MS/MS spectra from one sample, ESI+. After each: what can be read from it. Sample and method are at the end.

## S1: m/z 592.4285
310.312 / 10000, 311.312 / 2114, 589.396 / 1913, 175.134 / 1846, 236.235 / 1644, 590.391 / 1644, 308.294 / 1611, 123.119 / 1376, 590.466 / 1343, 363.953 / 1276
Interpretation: Formula: undetermined. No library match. RT = 565 s

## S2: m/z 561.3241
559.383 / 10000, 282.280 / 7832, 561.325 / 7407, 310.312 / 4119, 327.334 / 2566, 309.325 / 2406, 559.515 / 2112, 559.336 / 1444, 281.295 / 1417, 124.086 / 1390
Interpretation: Fragments with one fitting formula: 124.086 C6H10N3+. Formula: undetermined. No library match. RT = 566 s

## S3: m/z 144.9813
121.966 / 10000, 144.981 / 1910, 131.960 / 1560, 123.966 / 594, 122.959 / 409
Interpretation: Likely inorganic or metal-containing ion. (p = 0.80). RT = 578 s

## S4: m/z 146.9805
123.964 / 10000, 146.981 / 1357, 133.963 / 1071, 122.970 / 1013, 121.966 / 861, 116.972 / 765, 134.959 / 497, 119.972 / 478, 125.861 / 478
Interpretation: Likely inorganic or metal-containing ion. (p = 0.80). RT = 579 s

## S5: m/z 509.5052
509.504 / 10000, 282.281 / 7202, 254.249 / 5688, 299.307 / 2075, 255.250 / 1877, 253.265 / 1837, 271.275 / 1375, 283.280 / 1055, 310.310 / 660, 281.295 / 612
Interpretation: Best ion formula, uncertain: C32H65N2O2+. A better scan would help confirm this. RT = 582 s

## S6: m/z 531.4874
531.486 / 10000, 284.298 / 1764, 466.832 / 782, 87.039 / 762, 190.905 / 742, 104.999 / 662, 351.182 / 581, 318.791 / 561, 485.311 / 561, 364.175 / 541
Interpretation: Best ion formula, uncertain: C32H64N2NaO2+. Another ion of the same compound would help confirm this. RT = 583 s

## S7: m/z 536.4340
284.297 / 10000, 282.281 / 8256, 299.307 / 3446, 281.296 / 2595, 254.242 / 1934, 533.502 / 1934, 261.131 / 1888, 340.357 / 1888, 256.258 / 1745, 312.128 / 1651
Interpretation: Formula: undetermined. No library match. RT = 588 s

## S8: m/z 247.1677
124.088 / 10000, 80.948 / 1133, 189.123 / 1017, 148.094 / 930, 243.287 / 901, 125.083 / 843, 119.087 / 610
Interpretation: Best ion formula, uncertain: C12H19N6+. (p = 0.73). RT = 589 s

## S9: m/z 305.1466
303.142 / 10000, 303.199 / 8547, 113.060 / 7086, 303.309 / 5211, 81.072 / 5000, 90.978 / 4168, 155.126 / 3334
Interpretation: Best ion formula, uncertain: C14H22N2NaO4+. A better scan would help confirm this. RT = 595 s

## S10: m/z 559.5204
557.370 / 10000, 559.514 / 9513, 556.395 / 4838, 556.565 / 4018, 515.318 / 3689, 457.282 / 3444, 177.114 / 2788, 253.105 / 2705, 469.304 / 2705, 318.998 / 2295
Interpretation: Best ion formula, uncertain: C34H68N2NaO2+. Another ion of the same compound would help confirm this. RT = 596 s

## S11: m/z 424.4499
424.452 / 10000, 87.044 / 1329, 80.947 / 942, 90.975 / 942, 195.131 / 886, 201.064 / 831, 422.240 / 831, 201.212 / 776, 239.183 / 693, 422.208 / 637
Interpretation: Best ion formula, uncertain: C28H58NO+. A better scan would help confirm this. RT = 598 s

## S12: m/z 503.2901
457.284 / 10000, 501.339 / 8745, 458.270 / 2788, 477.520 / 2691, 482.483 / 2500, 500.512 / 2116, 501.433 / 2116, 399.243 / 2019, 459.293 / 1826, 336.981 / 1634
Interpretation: Losses from the precursor: CH3NO to 458.270, CH2O2 to 457.284. Formula: undetermined. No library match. RT = 614 s

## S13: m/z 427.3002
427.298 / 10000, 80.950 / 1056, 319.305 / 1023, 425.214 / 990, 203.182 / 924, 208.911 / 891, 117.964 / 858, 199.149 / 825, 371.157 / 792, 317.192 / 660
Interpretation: Best ion formula, uncertain: C23H43N2O3S+. A better scan would help confirm this. RT = 614 s

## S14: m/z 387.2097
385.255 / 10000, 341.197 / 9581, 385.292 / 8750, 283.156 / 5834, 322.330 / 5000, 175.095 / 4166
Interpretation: Best ion formula, uncertain: C22H31N2O2S+. A better scan would help confirm this. RT = 618 s

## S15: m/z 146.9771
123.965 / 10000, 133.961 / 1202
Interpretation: Likely inorganic or metal-containing ion. (p = 0.80). RT = 619 s

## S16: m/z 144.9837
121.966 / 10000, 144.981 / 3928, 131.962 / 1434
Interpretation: Likely inorganic or metal-containing ion. (p = 0.80). RT = 624 s

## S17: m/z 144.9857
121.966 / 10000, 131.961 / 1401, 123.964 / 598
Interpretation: Best ion formula, uncertain: C5H2N2NaS+. Much of the strong signal is not assigned to this ion. RT = 626 s

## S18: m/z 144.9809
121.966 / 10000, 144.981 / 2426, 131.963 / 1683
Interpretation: Best ion formula, uncertain: C2H7ClO3P+. A better scan would help confirm this. Much of the strong signal is not assigned to this ion. RT = 627 s

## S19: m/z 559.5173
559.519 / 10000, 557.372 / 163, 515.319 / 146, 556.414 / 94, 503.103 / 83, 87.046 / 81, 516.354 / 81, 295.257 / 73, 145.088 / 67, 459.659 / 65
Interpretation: Best ion formula, uncertain: C34H68N2NaO2+. Another ion of the same compound would help confirm this. RT = 627 s

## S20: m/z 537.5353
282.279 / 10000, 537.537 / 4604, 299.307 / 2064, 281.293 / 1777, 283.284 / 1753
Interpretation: Tentatively N-[2-(hexadecanoylamino)ethyl]hexadecanamide, CCCCCCCCCCCCCCCC(=O)NCCNC(=O)CCCCCCCCCCCCCCC or a related isomer (C34H68N2O2, [M+H]+). (p = 0.68). RT = 627 s.
Candidates for C34H68N2O2 [M+H]+, with the chance of each: N-[2-(hexadecanoylamino)ethyl]hexadecanamide, CCCCCCCCCCCCCCCC(=O)NCCNC(=O)CCCCCCCCCCCCCCC (0.68) | none of these (0.32)

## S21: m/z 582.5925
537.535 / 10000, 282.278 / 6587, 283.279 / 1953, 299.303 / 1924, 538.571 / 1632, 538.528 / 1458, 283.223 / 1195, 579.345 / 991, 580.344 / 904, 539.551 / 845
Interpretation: Losses from the precursor: C2H7N to 537.535. Best ion formula, uncertain: C36H76N3O2+. A better scan would help confirm this. (p = 0.69). RT = 630 s.
Candidates for C36H72N2O2 [M+NH4]+, with the chance of each: N-[2-(hexadecanoylamino)ethyl]octadecanamide, CCCCCCCCCCCCCCCCCC(=O)NCCNC(=O)CCCCCCCCCCCCCCC (0.30) | none of these (0.70)

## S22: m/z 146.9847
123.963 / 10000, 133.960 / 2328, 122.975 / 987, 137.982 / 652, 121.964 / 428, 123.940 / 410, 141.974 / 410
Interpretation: Likely inorganic or metal-containing ion. (p = 0.80). RT = 631 s

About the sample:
MS platform: maXis
Study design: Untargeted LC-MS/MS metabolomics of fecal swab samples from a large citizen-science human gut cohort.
Run type: blank
Data set: AmericanGut3K dataset
